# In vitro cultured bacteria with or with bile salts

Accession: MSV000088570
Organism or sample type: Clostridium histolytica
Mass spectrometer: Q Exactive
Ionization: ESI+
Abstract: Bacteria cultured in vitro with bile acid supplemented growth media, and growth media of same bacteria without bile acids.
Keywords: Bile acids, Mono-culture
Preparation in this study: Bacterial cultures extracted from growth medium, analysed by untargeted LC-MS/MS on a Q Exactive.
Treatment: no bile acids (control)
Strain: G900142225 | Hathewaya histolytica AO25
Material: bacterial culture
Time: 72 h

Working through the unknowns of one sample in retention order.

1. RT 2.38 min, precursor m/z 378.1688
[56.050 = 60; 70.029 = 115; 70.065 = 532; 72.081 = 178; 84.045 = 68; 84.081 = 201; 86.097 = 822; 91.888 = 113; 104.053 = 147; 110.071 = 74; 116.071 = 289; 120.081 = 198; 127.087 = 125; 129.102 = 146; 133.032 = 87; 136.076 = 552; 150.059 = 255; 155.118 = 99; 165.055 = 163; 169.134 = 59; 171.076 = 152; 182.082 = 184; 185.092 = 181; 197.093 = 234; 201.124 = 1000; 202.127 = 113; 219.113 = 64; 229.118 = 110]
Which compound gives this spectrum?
Ion C15H28N3O6S+, likely [M+H]+ of C15H27N3O6S; structure open.
Ranked candidates for C15H27N3O6S [M+H]+: Ile-Asp-Met, CCC(C)C(N)C(=O)NC(CC(=O)O)C(=O)NC(CCSC)C(=O)O, p=7%; Leu-Asp-Met, CSCCC(NC(=O)C(CC(=O)O)NC(=O)C(N)CC(C)C)C(=O)O, p=4%; not listed, p=89%

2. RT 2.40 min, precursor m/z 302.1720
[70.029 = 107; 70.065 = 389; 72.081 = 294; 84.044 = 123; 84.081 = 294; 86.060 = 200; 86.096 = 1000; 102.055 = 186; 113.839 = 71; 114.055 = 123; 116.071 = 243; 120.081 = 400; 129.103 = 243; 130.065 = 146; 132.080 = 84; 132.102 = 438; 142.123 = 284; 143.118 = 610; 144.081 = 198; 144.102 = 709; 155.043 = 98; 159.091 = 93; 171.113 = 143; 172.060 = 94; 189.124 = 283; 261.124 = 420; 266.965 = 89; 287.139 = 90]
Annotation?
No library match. No formula scored well. By mass alone: 144.102 C7H14NO2+, 143.118 C7H15N2O+, 132.102 C6H14NO2+, 120.081 C8H10N+, 86.096 C5H12N+. Possible markers: 120.081 (phenylalanine immonium), 86.096 (leucine or isoleucine immonium).

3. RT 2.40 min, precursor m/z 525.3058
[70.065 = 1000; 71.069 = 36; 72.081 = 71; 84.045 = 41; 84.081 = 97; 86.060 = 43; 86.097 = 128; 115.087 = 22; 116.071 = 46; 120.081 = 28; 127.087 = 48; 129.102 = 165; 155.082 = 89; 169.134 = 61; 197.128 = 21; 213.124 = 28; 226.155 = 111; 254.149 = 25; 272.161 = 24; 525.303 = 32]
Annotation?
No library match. No formula scored well. By mass alone: 155.082 C7H11N2O2+, 129.102 C6H13N2O+, 86.097 C5H12N+, 84.081 C5H10N+, 70.065 C4H8N+. Possible markers: 70.065 (proline immonium).

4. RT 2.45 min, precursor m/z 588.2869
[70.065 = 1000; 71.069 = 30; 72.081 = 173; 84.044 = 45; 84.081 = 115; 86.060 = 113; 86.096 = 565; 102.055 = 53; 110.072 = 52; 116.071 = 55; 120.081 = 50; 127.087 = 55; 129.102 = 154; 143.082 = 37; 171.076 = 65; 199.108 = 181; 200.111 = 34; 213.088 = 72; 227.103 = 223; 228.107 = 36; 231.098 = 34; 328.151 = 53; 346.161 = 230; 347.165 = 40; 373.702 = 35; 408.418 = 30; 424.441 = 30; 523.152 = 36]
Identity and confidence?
[M+H]+ of C25H41N5O11; a weak lead is CC(C)CC(N)C(=O)N1CCCC1C(=O)NC(CCC(=O)O)C(=O)NC(C(=O)NC(CCC(=O)O)C(=O)O)C(C)O or something close to it.

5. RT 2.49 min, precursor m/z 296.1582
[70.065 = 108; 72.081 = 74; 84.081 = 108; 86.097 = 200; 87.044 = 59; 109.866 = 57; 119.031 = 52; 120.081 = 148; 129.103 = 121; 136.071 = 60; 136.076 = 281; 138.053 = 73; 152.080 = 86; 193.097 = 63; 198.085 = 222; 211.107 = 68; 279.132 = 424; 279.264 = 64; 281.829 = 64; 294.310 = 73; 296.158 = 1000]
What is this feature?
Ion C12H23N3NaO4+, likely [M+Na]+ of C12H23N3O4; structure open. Another ion of the same compound would help confirm this.

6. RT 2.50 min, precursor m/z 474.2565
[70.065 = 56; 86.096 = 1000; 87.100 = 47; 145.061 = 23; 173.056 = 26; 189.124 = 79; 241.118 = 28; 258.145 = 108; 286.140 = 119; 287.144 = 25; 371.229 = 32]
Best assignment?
Ion C20H36N5O8+, likely [M+H]+ of C20H35N5O8; structure open.

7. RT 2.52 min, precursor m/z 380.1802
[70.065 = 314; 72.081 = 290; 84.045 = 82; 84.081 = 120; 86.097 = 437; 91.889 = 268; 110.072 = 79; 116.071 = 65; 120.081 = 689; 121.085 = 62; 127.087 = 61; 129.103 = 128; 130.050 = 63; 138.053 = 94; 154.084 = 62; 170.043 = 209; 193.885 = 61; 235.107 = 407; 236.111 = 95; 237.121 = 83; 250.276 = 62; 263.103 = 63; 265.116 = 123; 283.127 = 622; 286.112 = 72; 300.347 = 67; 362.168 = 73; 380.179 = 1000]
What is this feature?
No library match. No formula scored well. By mass alone: 129.103 C6H13N2O+, 120.081 C8H10N+, 86.097 C5H12N+, 72.081 C4H10N+, 70.065 C4H8N+. Possible markers: 120.081 (phenylalanine immonium), 86.097 (leucine or isoleucine immonium), 70.065 (proline immonium).

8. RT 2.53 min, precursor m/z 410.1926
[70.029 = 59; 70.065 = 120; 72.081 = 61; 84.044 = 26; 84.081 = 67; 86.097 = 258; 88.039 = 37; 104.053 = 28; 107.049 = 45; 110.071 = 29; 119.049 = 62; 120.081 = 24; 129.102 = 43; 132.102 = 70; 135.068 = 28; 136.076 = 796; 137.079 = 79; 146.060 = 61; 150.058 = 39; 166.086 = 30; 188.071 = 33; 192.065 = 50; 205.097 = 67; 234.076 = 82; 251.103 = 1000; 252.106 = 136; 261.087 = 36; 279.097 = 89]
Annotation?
[M+H]+ of C19H27N3O7; a weak lead is Asp-Tyr-Ile, CCC(C)C(NC(=O)C(Cc1ccc(O)cc1)NC(=O)C(N)CC(=O)O)C(=O)O or something close to it.
Ranked candidates for C19H27N3O7 [M+H]+: Asp-Tyr-Leu, CC(C)CC(NC(=O)C(Cc1ccc(O)cc1)NC(=O)C(N)CC(=O)O)C(=O)O, p=27%; Asp-Tyr-Ile, CCC(C)C(NC(=O)C(Cc1ccc(O)cc1)NC(=O)C(N)CC(=O)O)C(=O)O, p=17%; not listed, p=56%

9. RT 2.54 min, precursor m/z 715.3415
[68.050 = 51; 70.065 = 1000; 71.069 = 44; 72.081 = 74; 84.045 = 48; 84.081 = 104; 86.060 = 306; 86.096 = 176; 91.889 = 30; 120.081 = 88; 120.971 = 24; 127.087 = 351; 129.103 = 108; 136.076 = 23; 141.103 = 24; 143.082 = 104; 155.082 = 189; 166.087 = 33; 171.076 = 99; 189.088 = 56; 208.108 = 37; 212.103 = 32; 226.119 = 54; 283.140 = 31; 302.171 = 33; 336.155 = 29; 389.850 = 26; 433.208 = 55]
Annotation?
Tentative composition C33H47N8O10+.

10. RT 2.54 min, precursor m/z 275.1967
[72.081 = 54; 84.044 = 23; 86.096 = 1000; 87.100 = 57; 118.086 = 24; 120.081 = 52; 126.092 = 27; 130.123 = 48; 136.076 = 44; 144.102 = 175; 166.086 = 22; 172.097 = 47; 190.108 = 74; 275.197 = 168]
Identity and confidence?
Ion C13H27N2O4+, likely [M+H]+ of C13H26N2O4; structure open.

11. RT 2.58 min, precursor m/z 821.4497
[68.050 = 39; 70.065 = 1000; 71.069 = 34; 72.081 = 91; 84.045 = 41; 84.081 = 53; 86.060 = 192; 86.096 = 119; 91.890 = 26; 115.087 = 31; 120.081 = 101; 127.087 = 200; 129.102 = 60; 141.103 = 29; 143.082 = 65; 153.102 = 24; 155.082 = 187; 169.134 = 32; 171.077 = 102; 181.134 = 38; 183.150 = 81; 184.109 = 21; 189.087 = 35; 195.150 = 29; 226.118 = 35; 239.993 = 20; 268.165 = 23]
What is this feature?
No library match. No formula scored well. By mass alone: 155.082 C7H11N2O2+, 127.087 C6H11N2O+, 86.096 C5H12N+, 86.060 C4H8NO+, 70.065 C4H8N+. Possible markers: 70.065 (proline immonium).

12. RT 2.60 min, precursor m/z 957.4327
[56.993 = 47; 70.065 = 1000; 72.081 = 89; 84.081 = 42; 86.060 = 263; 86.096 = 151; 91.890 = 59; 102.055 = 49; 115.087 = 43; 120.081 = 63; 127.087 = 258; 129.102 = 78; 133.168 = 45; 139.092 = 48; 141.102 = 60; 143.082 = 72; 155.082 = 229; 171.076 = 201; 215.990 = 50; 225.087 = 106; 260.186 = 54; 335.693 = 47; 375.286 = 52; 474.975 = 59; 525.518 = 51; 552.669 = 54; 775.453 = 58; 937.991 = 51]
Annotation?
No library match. No formula scored well. By mass alone: 171.076 C7H11N2O3+, 155.082 C7H11N2O2+, 127.087 C6H11N2O+, 86.060 C4H8NO+, 70.065 C4H8N+. Possible markers: 70.065 (proline immonium).

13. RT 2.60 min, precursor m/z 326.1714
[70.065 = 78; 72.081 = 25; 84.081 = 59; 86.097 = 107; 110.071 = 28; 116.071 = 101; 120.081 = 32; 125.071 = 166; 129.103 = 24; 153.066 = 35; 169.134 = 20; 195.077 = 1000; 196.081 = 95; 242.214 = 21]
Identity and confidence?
Tentative composition C15H24N3O5+. Another ion of the same compound would help confirm this.

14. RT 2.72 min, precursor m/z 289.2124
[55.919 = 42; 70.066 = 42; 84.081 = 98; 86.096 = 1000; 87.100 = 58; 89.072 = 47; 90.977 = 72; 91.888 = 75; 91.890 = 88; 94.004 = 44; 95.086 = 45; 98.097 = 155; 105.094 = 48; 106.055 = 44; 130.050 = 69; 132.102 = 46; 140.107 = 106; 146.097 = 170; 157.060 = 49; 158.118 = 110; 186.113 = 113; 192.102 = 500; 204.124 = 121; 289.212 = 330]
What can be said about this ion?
Tentative composition C14H29N2O4+. This spectrum alone may not be enough to confirm it.

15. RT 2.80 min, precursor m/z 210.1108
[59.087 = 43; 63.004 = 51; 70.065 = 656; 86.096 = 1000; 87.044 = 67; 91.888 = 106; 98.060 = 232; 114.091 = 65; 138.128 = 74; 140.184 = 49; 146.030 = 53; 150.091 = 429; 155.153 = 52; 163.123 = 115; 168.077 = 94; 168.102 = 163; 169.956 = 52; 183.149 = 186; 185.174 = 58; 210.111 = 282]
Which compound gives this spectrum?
Tentative composition C9H17NNaO3+. Another ion of the same compound would help confirm this.

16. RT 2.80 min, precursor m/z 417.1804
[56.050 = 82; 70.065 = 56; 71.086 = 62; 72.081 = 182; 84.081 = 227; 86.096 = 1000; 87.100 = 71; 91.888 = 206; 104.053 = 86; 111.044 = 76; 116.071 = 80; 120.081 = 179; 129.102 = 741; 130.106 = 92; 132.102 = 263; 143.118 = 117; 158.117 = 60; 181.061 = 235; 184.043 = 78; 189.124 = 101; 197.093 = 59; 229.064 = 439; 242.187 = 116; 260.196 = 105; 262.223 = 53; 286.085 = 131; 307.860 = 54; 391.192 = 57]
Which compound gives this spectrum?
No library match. Candidate ion formulas, none certain: C17H29N4O6S+ (score 0.16, explains 91%). By mass alone: 132.102 C6H14NO2+, 129.102 C6H13N2O+, 86.096 C5H12N+, 84.081 C5H10N+, 72.081 C4H10N+. Possible markers: 86.096 (leucine or isoleucine immonium), 84.081 (lysine or pipecolate immonium).

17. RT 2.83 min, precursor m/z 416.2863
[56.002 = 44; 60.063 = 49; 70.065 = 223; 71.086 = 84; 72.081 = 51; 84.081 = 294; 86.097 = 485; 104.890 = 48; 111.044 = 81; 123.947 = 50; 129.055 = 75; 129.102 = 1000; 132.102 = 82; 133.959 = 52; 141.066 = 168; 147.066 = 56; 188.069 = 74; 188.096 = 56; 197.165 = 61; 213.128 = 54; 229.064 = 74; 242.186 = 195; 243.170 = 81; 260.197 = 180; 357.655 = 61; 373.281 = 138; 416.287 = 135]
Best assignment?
Tentative composition C19H38N5O5+. Another ion of the same compound would help confirm this.

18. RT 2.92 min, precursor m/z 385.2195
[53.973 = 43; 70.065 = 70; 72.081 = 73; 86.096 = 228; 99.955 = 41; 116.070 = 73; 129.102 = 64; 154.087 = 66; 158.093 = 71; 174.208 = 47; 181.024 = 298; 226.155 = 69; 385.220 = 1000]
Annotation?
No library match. No formula scored well. By mass alone: 158.093 C6H12N3O2+, 116.070 C5H10NO2+, 86.096 C5H12N+, 72.081 C4H10N+, 70.065 C4H8N+. Possible markers: 86.096 (leucine or isoleucine immonium), 70.065 (proline immonium).

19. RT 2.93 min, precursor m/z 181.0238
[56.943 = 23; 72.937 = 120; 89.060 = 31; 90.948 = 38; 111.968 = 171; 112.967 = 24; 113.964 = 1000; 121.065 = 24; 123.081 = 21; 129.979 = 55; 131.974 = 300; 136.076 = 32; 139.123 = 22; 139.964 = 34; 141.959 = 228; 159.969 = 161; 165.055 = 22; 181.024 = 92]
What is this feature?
Reads as inorganic or metal-containing ion.
